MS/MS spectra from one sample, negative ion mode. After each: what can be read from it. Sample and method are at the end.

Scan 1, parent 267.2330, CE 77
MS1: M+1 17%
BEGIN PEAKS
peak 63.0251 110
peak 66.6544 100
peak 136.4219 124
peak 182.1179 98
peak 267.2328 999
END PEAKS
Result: Tentative composition C17H31O2-. A better scan would help confirm this. RT = 15.5 min

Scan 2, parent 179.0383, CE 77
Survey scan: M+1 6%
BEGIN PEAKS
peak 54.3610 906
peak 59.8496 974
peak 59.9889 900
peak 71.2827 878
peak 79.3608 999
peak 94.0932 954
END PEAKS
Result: Tentative composition C6H11O4S-. Another ion of the same compound would help confirm this. Some main peaks are unassigned, so the spectrum may be mixed. RT = 15.6 min

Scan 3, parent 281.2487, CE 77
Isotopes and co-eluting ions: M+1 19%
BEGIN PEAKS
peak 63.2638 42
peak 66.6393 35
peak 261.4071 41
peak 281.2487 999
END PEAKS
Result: The ion is C18H33O2-. A better scan would help confirm this. RT = 15.5 min

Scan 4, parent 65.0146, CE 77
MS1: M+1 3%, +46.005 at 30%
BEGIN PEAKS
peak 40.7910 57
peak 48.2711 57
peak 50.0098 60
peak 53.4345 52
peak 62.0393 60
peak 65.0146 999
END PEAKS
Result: The ion is C3HN2-. A better scan would help confirm this. RT = 15.6 min

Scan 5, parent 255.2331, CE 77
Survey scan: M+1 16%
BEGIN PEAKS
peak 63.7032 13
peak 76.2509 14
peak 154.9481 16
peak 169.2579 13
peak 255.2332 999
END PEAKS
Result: The ion is C16H31O2-. A better scan would help confirm this. RT = 15.6 min

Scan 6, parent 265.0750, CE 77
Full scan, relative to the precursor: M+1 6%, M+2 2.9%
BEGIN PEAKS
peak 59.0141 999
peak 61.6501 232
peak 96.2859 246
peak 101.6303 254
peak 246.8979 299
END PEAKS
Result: The ion is C10H17O6S-. A better scan would help confirm this. RT = 15.5 min

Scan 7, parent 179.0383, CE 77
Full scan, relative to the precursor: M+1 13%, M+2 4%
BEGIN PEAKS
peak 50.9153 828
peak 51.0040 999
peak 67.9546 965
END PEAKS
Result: Tentative composition C6H11O4S-. Another ion of the same compound would help confirm this. RT = 15.5 min

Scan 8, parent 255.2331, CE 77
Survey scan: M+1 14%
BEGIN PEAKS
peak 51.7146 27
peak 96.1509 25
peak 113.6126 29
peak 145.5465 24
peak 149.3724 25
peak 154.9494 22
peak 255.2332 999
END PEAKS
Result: The ion is C16H31O2-. A better scan would help confirm this. RT = 15.6 min

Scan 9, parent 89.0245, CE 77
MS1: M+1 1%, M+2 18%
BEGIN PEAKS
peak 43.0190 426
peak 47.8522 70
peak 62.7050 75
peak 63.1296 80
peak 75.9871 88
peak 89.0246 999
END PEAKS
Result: Precursor loses CH2O2 to 43.0190. The ion is C3H5O3-. A better scan would help confirm this. Confidence 0.98. RT = 15.6 min

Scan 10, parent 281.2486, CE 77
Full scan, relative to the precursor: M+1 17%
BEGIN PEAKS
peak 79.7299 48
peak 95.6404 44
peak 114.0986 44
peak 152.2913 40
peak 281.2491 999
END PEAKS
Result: The ion is C18H33O2-. A better scan would help confirm this. RT = 15.6 min

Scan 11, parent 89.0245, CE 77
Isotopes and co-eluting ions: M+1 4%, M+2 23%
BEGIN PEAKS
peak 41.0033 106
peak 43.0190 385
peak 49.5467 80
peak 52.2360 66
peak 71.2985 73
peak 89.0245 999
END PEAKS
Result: Precursor loses CH2O2 to 43.0190. Peaks explained: 43.0190 C2H3O-, 41.0033 C2HO-. The ion is C3H5O3-. Confidence 1.00. RT = 15.6 min

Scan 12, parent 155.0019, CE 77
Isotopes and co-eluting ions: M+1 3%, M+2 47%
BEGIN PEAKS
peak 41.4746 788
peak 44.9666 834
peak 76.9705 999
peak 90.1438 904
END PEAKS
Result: Tentative composition C3H7O5S-. A better scan would help confirm this. RT = 15.6 min

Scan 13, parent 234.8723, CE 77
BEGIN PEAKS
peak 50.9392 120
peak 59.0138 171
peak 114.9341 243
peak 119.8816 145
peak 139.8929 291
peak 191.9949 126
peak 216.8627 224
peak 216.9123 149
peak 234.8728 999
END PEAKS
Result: Likely inorganic or metal-containing ion. Confidence 0.80. RT = 15.5 min

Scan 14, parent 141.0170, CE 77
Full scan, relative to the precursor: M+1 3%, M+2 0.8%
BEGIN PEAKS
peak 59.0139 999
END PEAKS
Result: Tentative composition C4H6NaO4-. Another ion of the same compound would help confirm this. Confidence 0.74. RT = 15.6 min

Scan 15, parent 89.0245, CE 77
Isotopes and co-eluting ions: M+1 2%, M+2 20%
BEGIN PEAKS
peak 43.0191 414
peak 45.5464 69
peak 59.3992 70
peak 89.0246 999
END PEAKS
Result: Precursor loses CH2O2 to 43.0191. The ion is C3H5O3-. A better scan would help confirm this. Confidence 0.98. RT = 15.5 min

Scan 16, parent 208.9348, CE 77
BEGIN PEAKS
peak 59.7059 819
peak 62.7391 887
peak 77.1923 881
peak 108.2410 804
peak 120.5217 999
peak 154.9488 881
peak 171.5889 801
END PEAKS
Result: Tentative composition C2H6ClO5S2-. Another ion of the same compound would help confirm this. Some main peaks are unassigned, so the spectrum may be mixed. RT = 15.6 min

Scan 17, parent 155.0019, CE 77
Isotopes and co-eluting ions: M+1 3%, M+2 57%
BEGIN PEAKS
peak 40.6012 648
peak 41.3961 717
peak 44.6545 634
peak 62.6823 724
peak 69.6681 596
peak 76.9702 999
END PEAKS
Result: Tentative composition C3H7O5S-. A better scan would help confirm this. RT = 15.6 min

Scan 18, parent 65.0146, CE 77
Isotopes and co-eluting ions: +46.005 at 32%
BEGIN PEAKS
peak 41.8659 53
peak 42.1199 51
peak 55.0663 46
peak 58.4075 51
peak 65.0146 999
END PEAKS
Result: The ion is C3HN2-. Another ion of the same compound would help confirm this. RT = 15.6 min

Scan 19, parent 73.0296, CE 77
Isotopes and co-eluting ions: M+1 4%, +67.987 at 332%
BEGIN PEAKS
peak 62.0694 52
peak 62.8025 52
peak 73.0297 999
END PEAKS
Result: The ion is C3H5O2-. A better scan would help confirm this. RT = 15.6 min

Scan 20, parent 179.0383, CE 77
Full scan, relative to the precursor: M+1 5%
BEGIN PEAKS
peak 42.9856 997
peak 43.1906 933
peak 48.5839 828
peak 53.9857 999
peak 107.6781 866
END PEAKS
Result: Tentative composition C6H11O4S-. Another ion of the same compound would help confirm this. Some main peaks are unassigned, so the spectrum may be mixed. RT = 15.6 min

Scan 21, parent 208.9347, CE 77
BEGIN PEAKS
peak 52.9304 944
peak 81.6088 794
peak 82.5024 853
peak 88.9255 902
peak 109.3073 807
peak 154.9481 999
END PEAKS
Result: Tentative composition C2H6ClO5S2-. Another ion of the same compound would help confirm this. Some main peaks are unassigned, so the spectrum may be mixed. RT = 15.6 min

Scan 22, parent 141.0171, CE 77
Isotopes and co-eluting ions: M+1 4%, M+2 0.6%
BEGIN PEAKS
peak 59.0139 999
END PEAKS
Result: Tentative composition C4H6NaO4-. Another ion of the same compound would help confirm this. Confidence 0.65. RT = 15.6 min

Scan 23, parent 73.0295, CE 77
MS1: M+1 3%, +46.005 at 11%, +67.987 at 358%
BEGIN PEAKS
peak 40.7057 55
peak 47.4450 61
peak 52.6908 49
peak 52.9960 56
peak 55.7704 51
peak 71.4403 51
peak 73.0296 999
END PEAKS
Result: Tentative composition C3H5O2-. A better scan would help confirm this. RT = 15.6 min

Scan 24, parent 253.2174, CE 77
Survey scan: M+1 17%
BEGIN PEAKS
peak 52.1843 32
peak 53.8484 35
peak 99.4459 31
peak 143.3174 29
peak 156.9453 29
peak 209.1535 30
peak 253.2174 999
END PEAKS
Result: The ion is C16H29O2-. A better scan would help confirm this. RT = 15.5 min

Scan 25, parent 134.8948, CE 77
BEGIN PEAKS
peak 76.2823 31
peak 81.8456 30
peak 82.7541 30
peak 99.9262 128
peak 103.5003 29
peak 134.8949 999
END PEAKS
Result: Likely inorganic or metal-containing ion. A better scan would help confirm this. Confidence 0.78. RT = 15.5 min

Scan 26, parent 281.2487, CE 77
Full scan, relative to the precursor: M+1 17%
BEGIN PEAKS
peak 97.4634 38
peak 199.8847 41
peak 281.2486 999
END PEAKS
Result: The ion is C18H33O2-. A better scan would help confirm this. RT = 15.6 min

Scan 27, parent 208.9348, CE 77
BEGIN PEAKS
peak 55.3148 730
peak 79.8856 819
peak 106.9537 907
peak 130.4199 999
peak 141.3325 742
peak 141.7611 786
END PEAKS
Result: Tentative composition C2H6ClO5S2-. Another ion of the same compound would help confirm this. Some main peaks are unassigned, so the spectrum may be mixed. RT = 15.5 min

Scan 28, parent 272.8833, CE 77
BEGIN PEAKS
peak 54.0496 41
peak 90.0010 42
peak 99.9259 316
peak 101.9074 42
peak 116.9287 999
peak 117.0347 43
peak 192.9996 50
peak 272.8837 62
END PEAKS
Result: Likely inorganic or metal-containing ion. Confidence 0.65. RT = 15.6 min

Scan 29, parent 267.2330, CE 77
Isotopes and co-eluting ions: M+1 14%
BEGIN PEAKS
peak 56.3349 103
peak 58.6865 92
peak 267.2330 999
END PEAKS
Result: Tentative composition C17H31O2-. A better scan would help confirm this. RT = 15.6 min

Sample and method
Source: Escherichia coli
MS platform: Thermo Orbitrap Exploris 240
Strain: clinical isolate
Time: 2 h
Material: bacterial cell pellet
Dose: 4x MIC
Study: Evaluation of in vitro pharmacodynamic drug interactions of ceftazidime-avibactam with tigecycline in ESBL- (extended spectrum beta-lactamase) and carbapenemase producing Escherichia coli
